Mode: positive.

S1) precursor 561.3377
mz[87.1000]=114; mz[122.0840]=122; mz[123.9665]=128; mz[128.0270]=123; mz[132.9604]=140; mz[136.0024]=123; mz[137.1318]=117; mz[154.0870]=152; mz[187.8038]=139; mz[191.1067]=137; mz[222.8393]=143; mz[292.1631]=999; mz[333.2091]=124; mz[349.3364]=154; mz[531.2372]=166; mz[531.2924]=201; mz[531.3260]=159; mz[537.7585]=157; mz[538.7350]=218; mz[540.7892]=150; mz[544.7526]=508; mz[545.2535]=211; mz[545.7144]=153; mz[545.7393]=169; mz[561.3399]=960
Fragments with one fitting formula: 154.0870 C8H12NO2+, 137.1318 C10H17+. Retention time: 3.4 min.

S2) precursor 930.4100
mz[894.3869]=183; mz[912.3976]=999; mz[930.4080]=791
Best ion formula, uncertain: C46H57N8O13+. The selected precursor is its M+1 isotope peak. Retention time: 3.5 min.

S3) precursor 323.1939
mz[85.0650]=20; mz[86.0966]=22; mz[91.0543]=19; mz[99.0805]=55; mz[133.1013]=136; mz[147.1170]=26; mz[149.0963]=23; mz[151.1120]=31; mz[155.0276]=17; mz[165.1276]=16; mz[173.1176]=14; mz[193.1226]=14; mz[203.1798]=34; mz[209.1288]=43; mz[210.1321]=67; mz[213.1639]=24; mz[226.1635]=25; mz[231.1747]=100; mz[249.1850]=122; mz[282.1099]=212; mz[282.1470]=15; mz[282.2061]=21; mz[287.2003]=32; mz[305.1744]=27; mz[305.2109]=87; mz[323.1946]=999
Fragments with one fitting formula: 173.1176 C9H17O3+, 165.1276 C11H17O+, 151.1120 C10H15O+, 99.0805 C6H11O+, 91.0543 C7H7+, 86.0966 C5H12N+, 85.0650 C5H9O+. Retention time: 3.6 min.

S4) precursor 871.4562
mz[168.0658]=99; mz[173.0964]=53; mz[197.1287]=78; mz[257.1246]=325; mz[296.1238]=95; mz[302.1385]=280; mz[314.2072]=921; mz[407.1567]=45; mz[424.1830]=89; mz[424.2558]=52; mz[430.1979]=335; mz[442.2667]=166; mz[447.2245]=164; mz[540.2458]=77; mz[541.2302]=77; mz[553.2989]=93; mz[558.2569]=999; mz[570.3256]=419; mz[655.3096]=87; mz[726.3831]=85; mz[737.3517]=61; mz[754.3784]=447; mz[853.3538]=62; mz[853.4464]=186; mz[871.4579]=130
Fragments with one fitting formula: 168.0658 C8H10NO3+. Retention time: 3.6 min.

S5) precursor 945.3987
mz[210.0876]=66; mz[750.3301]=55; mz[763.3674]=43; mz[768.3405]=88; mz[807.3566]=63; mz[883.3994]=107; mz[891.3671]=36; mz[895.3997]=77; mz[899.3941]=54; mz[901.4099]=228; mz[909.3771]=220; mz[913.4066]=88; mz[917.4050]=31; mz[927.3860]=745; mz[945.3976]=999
Unassigned. Retention time: 3.8 min.

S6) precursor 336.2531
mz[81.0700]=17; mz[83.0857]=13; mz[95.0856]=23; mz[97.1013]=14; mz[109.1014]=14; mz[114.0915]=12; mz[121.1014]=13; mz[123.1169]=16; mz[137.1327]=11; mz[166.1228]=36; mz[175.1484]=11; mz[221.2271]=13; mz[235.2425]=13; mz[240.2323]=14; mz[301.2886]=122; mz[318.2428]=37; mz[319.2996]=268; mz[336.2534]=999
Fragments with one fitting formula: 166.1228 C10H16NO+, 123.1169 C9H15+, 109.1014 C8H13+, 97.1013 C7H13+, 95.0856 C7H11+, 81.0700 C6H9+. Retention time: 5.5 min.

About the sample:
Sample origin: Methylobacter tundripaludum
Instrument: Q-Exactive
Preparation in this study: Q-Exactive LC-MS/MS with collision energy 15 or stepped; HPLC fractions of extract re-analysed.
Method: collision energy 15
Dataset: Methylobacter Natural Product Discovery
